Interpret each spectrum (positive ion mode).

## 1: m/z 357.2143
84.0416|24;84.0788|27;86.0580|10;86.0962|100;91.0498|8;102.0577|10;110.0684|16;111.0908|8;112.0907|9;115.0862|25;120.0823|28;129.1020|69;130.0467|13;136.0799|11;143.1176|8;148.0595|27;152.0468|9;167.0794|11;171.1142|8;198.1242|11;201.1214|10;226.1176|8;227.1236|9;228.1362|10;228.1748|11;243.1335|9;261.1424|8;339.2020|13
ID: C16H29N4O5+; most likely C16H28N4O5 as [M+H]+. No structure assigned. A better scan would help confirm this. Confidence 0.81. Elutes at 2.3 min.
Annotated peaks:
339.2020: C16H27N4O4+ (H2O lost)
261.1424: C11H21N2O5+ (C5H8N2 lost)
243.1335: C11H19N2O4+ (C5H10N2O lost)
226.1176: C10H16N3O3+ (C6H13NO2 lost)
201.1214: C9H17N2O3+ (C7H12N2O2 lost)
148.0595: C5H10NO4+
143.1176: C7H15N2O+
129.1020: C6H13N2O+
115.0862: C5H11N2O+
111.0908: C6H11N2+
91.0498: C2H7N2O2+
86.0962: C5H12N+

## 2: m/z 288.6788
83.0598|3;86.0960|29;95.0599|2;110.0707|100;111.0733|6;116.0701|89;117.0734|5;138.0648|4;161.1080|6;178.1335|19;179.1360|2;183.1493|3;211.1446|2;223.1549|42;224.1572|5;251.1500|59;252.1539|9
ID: Small ions: 86.0960 C5H12N+. Possible markers: 86.0960 (leucine or isoleucine immonium). Elutes at 2.5 min.

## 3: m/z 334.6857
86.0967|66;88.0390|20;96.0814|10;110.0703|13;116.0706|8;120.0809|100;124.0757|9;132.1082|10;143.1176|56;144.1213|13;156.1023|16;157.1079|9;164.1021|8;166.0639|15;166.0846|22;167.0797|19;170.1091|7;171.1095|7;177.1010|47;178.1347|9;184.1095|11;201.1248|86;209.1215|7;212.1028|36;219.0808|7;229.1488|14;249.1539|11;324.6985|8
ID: Small ions: 120.0809 C8H10N+, 116.0706 C5H10NO2+, 96.0814 C6H10N+, 88.0390 C3H6NO2+, 86.0967 C5H12N+. Possible markers: 120.0809 (phenylalanine immonium), 86.0967 (leucine or isoleucine immonium). Elutes at 2.6 min.

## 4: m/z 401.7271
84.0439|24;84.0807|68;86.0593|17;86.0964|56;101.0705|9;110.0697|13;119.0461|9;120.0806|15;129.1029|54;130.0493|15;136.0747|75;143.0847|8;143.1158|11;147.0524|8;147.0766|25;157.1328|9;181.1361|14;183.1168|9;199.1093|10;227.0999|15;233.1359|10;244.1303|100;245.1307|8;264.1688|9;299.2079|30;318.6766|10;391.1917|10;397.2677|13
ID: Small ions: 143.0847 C11H11+, 130.0493 C5H8NO3+, 129.1029 C6H13N2O+, 120.0806 C8H10N+, 101.0705 C4H9N2O+, 86.0964 C5H12N+, 86.0593 C4H8NO+, 84.0807 C5H10N+, 84.0439 C4H6NO+. Possible markers: 86.0964 (leucine or isoleucine immonium), 84.0807 (lysine or pipecolate immonium), 84.0439 (glutamate or glutamine fragment). Elutes at 2.2 min.

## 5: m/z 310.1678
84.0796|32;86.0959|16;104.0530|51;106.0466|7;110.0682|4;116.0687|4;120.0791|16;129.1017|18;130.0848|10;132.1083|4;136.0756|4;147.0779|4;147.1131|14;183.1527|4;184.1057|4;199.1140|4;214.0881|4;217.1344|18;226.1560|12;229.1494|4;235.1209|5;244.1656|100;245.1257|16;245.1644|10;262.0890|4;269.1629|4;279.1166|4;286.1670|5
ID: Small ions: 86.0959 C5H12N+, 84.0796 C5H10N+. Possible markers: 86.0959 (leucine or isoleucine immonium), 84.0796 (lysine or pipecolate immonium). Elutes at 2.4 min.

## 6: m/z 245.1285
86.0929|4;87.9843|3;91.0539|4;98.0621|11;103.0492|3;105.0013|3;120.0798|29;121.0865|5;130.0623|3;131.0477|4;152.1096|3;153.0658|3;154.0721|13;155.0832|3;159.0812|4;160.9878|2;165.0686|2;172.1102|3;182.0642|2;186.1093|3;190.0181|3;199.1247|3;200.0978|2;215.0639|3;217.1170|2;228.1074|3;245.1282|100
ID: C14H17N2O2+; most likely C14H16N2O2 as [M+H]+. No structure assigned. Class: Carboxylic acids and derivatives. Confidence 0.89. Elutes at 2.6 min.
Candidates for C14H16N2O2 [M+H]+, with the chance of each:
cyclo(L-Phe-D-Pro), O=C1NC(Cc2ccccc2)C(=O)N2CCCC12 (0.25)
other (0.75)
Annotated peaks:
245.1282: precursor
165.0686: C13H9+ (CH8N2O2 lost)
159.0812: C11H11O+ (C3H6N2O lost)
154.0721: C7H10N2O2+•
153.0658: C7H9N2O2+ (C7H8 lost)
131.0477: C9H7O+ (C5H10N2O lost)
120.0798: C8H10N+ (C6H7NO2 lost)
103.0492: C3H7N2O2+ (C11H10 lost)
91.0539: C7H7+ (C7H10N2O2 lost)

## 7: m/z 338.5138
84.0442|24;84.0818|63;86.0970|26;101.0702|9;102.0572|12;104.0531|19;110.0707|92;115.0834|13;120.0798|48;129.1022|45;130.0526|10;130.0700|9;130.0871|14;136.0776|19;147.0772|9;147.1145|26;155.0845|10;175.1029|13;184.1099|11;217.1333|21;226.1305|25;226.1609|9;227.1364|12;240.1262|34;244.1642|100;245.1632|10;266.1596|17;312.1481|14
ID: Small ions: 130.0871 C6H12NO2+, 101.0702 C4H9N2O+, 86.0970 C5H12N+, 84.0442 C4H6NO+. Possible markers: 86.0970 (leucine or isoleucine immonium), 84.0442 (glutamate or glutamine fragment). Elutes at 2.2 min.

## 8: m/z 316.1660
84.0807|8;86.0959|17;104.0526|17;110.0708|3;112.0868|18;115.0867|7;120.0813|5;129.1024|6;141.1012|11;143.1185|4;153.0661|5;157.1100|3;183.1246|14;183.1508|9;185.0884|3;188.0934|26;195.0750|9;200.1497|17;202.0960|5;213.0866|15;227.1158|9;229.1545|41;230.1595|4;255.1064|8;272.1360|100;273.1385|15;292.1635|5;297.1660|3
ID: Small ions: 120.0813 C8H10N+, 115.0867 C5H11N2O+, 86.0959 C5H12N+, 84.0807 C5H10N+. Possible markers: 86.0959 (leucine or isoleucine immonium). Elutes at 2.3 min.

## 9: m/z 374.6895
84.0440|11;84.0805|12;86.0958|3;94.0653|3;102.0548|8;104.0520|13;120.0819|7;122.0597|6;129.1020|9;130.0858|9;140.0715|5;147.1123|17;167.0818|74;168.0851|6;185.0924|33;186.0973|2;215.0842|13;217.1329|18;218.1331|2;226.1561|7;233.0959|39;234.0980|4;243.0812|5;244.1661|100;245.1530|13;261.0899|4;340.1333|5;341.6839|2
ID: Small ions: 102.0548 C4H8NO2+, 84.0805 C5H10N+, 84.0440 C4H6NO+. Elutes at 2.4 min.

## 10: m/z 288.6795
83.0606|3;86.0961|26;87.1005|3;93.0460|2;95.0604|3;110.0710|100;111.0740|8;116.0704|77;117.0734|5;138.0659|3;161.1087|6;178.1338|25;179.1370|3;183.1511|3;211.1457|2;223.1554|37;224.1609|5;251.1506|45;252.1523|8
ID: Small ions: 86.0961 C5H12N+. Possible markers: 86.0961 (leucine or isoleucine immonium). Elutes at 2.5 min.

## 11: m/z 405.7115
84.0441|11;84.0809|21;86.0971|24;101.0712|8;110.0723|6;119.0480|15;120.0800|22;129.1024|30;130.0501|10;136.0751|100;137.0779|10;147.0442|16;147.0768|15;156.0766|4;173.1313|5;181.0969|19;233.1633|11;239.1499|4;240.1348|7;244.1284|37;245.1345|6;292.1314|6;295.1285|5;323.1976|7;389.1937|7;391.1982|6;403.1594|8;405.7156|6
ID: Small ions: 130.0501 C5H8NO3+, 120.0800 C8H10N+, 101.0712 C4H9N2O+, 86.0971 C5H12N+, 84.0809 C5H10N+, 84.0441 C4H6NO+. Possible markers: 120.0800 (phenylalanine immonium), 86.0971 (leucine or isoleucine immonium), 84.0809 (lysine or pipecolate immonium). Elutes at 2.2 min.

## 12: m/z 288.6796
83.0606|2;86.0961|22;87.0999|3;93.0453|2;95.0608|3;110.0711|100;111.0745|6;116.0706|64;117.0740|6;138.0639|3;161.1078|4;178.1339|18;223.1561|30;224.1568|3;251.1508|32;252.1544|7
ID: Small ions: 86.0961 C5H12N+. Possible markers: 86.0961 (leucine or isoleucine immonium). Elutes at 2.5 min.

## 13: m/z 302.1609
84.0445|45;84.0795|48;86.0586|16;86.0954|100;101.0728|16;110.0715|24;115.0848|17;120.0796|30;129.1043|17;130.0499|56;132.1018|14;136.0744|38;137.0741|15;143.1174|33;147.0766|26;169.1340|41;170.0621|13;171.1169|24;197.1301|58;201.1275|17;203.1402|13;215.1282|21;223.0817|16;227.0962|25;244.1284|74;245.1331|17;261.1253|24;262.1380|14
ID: Small ions: 171.1169 C13H15+, 169.1340 C9H17N2O+, 130.0499 C5H8NO3+, 86.0954 C5H12N+, 86.0586 C4H8NO+, 84.0795 C5H10N+, 84.0445 C4H6NO+. Possible markers: 86.0954 (leucine or isoleucine immonium), 84.0795 (lysine or pipecolate immonium), 84.0445 (glutamate or glutamine fragment). Elutes at 2.3 min.

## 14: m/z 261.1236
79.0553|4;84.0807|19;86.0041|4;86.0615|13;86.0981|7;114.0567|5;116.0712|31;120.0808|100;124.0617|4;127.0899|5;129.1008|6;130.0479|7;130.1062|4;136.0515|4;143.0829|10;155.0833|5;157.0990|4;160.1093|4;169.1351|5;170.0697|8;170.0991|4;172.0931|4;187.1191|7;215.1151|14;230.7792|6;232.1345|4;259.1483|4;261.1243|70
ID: C14H17N2O3+; most likely C14H16N2O3 as [M+H]+. No structure assigned. Class: Carboxylic acids and derivatives. A better scan would help confirm this. Confidence 0.84. Elutes at 2.3 min.
Candidates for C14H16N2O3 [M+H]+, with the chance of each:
cyclo(Phe-4-Hyp), O=C1C(Cc2ccccc2)N=C(O)C2CC(O)CN12 (0.45)
cyclo(-L-Phe-D-6-Hyp), O=C1C(Cc2ccccc2)N=C(O)C2(O)CCCN12 (0.21)
3S-hydroxylcyclo(S-Pro-S-Phe), O=C1NC(Cc2ccccc2)C(=O)N2C(O)CCC12 (0.06)
O=C1NC(Cc2ccccc2)C(=O)N2CCC(O)C12 (0.04)
other (0.24)
Annotated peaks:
261.1243: precursor
129.1008: C6H13N2O+ (C8H4O2 lost)
120.0808: C8H10N+ (C6H7NO3 lost)
116.0712: C5H10NO2+ (C9H7NO lost)
84.0807: C5H10N+ (C9H7NO3 lost)

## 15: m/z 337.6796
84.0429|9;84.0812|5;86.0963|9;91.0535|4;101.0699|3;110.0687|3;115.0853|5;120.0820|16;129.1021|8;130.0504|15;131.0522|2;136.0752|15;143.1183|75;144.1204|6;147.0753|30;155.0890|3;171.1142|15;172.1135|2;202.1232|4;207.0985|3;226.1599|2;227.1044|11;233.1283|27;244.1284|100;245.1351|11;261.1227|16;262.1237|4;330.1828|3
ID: Small ions: 115.0853 C5H11N2O+, 86.0963 C5H12N+. Elutes at 2.4 min.

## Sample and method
Species named by the depositors: Homo sapiens
Acquired on: maXis
Medium: reinforced clostridial medium
Extract: SPE, 100% methanol elution
Method: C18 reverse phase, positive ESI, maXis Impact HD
Setting: anaerobic
Material: culture supernatant
Dataset: HMP cultures full set
